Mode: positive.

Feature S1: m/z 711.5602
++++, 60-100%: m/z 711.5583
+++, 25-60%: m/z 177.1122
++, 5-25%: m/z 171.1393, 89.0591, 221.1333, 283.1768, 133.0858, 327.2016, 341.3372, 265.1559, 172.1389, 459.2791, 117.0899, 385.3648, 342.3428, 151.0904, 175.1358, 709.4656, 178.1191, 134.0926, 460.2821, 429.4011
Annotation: Likely formula C38H78O11 ([M+H]+, ion C38H79O11+). RT 8.5 min.
Structure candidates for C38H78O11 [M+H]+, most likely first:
  CCCCCCCCCCCCCCCCCCOCCOCCOCCOCCOCCOCCOCCOCCOCCOCCO 37%
  CCCCCCCCCC(CCCCCCCC)OCCOCCOCCOCCOCCOCCOCCOCCOCCOCCO 6%
  CCCCCCCCCCCCCCCCCCOCCOCCOCCOCCOCCOCCOCCOCC(O)COC(C)CO 4%
  CCCCCCCCCCCCCOCCOCCOCCOCCOCCOCCOCCOCCOCCOCCOCC(C)CC 3%
  not listed 50%

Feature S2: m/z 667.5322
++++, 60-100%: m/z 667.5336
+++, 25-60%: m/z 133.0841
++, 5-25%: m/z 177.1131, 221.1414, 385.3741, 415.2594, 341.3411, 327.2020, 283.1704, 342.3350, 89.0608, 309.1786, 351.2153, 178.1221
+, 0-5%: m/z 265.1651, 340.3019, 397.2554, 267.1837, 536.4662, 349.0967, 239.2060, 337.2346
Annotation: Best ion formula, uncertain: C36H75O10+. This scan alone may not settle the call. RT 8.5 min.

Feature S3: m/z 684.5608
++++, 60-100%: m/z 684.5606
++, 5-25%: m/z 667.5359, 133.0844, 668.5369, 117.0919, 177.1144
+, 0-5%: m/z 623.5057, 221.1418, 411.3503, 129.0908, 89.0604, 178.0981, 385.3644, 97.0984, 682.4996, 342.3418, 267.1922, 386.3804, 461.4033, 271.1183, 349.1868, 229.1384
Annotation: Mass differences fit NH3 to 667.5359. Best ion formula, uncertain: C36H78NO10+. RT 8.5 min.

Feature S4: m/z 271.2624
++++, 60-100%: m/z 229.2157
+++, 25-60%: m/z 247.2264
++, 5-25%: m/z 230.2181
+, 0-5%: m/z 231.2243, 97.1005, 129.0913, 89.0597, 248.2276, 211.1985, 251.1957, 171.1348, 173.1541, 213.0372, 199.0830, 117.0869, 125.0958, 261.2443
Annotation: Mass differences fit C3H6 to 229.2157. Likely formula C17H34O2 ([M+H]+, ion C17H35O2+). Likely class: Fatty Acyls. RT 8.5 min.
Structure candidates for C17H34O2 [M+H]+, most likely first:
  Isopropyl myristate, CCCCCCCCCCCCCC(=O)OC(C)C 30%
  Propyl tetradecanoate, CCCCCCCCCCCCCC(=O)OCCC 14%
  Ethyl pentadecanoate, CCCCCCCCCCCCCCC(=O)OCC 4%
  not listed 52%

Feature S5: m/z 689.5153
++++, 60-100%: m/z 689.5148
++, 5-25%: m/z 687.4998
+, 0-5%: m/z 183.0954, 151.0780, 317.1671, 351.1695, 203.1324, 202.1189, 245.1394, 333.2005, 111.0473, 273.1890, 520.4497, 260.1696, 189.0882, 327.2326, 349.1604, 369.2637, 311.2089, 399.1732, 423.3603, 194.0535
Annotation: Best ion formula, uncertain: C36H74NaO10+. Another ion of the same compound would help confirm this. RT 8.6 min.

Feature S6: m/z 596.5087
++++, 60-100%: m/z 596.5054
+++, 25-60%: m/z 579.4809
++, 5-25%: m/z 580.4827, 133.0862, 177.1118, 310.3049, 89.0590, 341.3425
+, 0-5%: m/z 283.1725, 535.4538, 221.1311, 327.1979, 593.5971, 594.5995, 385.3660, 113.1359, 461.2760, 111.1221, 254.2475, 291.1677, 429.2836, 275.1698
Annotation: Mass differences fit NH3 to 579.4809. Fragment formulas: 579.4809 C32H67O8+, 535.4538 C30H63O7+, 283.1725 C12H27O7+. Best ion formula, uncertain: C32H70NO8+. RT 8.6 min.
Structure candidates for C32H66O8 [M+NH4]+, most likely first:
  CCCCCCCCCCCCCCCCCCOCCOCCOCCOCCOCCOCCOCCO 20%
  not listed 80%

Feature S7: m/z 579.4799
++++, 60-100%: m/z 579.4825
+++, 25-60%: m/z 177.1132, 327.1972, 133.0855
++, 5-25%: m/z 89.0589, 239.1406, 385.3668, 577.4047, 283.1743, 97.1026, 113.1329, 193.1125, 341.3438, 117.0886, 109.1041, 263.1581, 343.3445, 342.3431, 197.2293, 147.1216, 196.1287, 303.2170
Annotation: Fragment formulas: 385.3668 C24H49O3+, 283.1743 C12H27O7+, 113.1329 C8H17+. Best ion formula, uncertain: C32H67O8+. RT 8.6 min.

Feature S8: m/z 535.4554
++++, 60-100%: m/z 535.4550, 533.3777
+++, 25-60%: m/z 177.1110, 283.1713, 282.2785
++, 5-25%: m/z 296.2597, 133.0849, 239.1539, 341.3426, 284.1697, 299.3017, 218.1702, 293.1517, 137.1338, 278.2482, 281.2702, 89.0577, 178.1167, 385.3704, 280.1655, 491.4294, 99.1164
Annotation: Best ion formula, uncertain: C30H63O7+. RT 8.6 min.

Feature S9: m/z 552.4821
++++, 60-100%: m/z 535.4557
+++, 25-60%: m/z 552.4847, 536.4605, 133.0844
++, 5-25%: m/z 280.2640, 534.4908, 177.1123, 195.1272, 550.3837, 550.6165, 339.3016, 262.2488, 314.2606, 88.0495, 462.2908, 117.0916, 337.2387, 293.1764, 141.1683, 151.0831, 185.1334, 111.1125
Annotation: Mass differences fit NH3 to 535.4557. Ion formula C30H66NO7+; adduct and structure open. Likely class: Organooxygen compounds. This scan alone may not settle the call. RT 8.6 min.

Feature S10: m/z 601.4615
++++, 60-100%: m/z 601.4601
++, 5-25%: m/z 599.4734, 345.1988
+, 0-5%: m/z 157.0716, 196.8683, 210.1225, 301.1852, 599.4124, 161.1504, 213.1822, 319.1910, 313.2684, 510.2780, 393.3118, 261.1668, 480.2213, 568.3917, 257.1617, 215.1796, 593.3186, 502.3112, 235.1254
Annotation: Best ion formula, uncertain: C32H66NaO8+. Another ion of the same compound would help confirm this. RT 8.6 min.

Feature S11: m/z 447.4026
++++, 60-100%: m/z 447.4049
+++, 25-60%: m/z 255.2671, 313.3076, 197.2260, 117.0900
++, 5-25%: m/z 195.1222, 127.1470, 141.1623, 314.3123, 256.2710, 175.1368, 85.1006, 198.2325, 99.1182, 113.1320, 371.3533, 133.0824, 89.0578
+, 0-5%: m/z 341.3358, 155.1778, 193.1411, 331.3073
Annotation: Likely formula C26H54O5 ([M+H]+, ion C26H55O5+). RT 8.6 min.
Structure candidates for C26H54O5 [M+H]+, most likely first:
  CCCCCCCCCCCCCCOCC(C)OCC(C)OCC(C)OCC(C)O (in silico) 15%
  CCCCCCCCCCC(CCC)OC(C)COC(C)COC(C)COC(C)CO 6%
  not listed 79%

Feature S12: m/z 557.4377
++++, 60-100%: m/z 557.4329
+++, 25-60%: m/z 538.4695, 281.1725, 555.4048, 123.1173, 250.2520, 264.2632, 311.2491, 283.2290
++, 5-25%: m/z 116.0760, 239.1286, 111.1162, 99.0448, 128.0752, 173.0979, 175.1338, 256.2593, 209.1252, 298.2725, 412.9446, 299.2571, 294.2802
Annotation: Best ion formula, uncertain: C30H62NaO7+. Another ion of the same compound would help confirm this. Much of the strong signal is not assigned to this ion. RT 8.6 min.

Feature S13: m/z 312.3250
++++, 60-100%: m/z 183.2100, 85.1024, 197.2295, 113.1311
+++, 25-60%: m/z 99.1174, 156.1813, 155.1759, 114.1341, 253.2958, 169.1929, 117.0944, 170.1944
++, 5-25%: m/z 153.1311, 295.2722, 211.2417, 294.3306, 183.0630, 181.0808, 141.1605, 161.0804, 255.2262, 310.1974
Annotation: Fragments: 183.2100 C13H27+, 113.1311 C8H17+. Likely formula C20H41NO ([M+H]+, ion C20H42NO+). Much of the strong signal is not assigned to this ion. RT 8.7 min.

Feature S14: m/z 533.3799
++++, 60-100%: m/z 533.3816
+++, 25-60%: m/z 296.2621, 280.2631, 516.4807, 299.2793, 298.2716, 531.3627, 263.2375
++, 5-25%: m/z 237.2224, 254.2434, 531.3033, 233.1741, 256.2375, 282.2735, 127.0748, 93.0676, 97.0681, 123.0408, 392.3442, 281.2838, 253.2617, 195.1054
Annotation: No confident match or formula. RT 8.7 min.

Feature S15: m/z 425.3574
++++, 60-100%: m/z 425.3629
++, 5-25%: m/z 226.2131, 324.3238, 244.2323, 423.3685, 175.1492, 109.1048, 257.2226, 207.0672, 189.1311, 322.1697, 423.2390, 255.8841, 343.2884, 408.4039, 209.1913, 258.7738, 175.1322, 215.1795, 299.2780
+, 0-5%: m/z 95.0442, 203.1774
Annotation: Best ion formula, uncertain: C24H50NaO4+. Another ion of the same compound would help confirm this. RT 8.7 min.

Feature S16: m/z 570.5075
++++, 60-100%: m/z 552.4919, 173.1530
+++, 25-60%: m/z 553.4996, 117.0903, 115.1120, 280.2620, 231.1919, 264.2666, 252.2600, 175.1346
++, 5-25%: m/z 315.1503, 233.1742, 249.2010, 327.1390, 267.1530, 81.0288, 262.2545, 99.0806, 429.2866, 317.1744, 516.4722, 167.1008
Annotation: Fragment formulas: 280.2620 C18H34NO+, 173.1530 C10H21O2+, 117.0903 C6H13O2+, 115.1120 C7H15O+. Best ion formula, uncertain: C34H68NO5+. RT 8.7 min.

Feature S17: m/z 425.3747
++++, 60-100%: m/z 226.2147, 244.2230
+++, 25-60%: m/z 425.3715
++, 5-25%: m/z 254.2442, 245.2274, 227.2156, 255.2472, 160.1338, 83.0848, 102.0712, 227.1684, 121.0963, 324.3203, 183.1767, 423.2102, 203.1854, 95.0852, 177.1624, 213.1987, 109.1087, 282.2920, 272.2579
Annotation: Ion formula C30H49O+; adduct and structure open. This scan alone may not settle the call. Much of the strong signal is not assigned to this ion. RT 8.7 min.

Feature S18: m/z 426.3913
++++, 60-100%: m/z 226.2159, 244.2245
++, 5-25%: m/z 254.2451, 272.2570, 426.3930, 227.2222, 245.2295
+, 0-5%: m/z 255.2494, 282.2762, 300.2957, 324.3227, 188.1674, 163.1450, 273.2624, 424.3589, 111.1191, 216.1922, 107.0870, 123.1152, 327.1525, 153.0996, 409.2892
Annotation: Best ion formula, uncertain: C26H52NO3+. This scan alone may not settle the call. RT 8.7 min.

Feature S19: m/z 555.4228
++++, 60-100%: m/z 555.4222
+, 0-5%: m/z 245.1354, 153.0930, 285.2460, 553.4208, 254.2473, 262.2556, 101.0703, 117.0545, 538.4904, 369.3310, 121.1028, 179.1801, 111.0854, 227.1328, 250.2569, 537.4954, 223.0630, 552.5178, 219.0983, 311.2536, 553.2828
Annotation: Best ion formula, uncertain: C30H60NaO7+. Another ion of the same compound would help confirm this. RT 8.7 min.

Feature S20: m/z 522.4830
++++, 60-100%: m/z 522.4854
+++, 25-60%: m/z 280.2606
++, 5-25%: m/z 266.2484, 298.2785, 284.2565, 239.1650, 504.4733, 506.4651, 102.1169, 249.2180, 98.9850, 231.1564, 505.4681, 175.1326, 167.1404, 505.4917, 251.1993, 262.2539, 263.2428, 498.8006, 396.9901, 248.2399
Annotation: Mass differences fit H2O to 504.4733. Ion formula C33H64NO3+; adduct and structure open. This scan alone may not settle the call. RT 8.7 min.

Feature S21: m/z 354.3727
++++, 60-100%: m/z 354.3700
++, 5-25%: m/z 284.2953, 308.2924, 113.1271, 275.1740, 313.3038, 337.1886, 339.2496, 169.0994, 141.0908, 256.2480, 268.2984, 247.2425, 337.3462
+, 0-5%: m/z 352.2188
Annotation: Mass differences fit NH3 to 337.3462. Assigned ions: 337.3462 C23H45O+, 284.2953 C18H38NO+, 268.2984 C18H38N+. Best ion formula, uncertain: C23H48NO+. RT 8.8 min.

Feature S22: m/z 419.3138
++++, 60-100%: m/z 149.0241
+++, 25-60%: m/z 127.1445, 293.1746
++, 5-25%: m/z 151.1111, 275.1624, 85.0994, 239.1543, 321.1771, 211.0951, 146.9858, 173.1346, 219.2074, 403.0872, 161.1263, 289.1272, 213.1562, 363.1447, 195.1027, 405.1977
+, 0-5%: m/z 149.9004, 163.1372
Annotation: Likely formula C26H42O4 ([M+H]+, ion C26H43O4+). Likely class: Benzene and substituted derivatives. RT 8.8 min.
Structure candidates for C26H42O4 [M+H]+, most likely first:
  Diisononyl phthalate, CC(C)CCCCCCOC(=O)c1ccccc1C(=O)OCCCCCCC(C)C 4%
  Di(2,6-dimethyl-4-heptyl) phthalate, CC(C)CC(CC(C)C)OC(=O)c1ccccc1C(=O)OC(CC(C)C)CC(C)C 4%
  Bis(3,5,5-trimethylhexyl) phthalate, CC(CCOC(=O)c1ccccc1C(=O)OCCC(C)CC(C)(C)C)CC(C)(C)C 4%
  Dinonyl phthalate, CCCCCCCCCOC(=O)c1ccccc1C(=O)OCCCCCCCCC 4%
  bis(4,5-dimethylheptyl) benzene-1,2-dicarboxylate, CCC(C)C(C)CCCOC(=O)c1ccccc1C(=O)OCCCC(C)C(C)CC 4%
  not listed 80%

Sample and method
Source: Homo sapiens
Instrument: maXis
Preparation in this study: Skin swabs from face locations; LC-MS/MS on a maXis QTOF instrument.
Time: day 14, 84 hours after use
Treatment: Colgate facial cleanser
Material: facial skin swab
Title: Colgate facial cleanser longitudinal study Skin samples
Tags: Facial cleanser, skin, temporal
Accession: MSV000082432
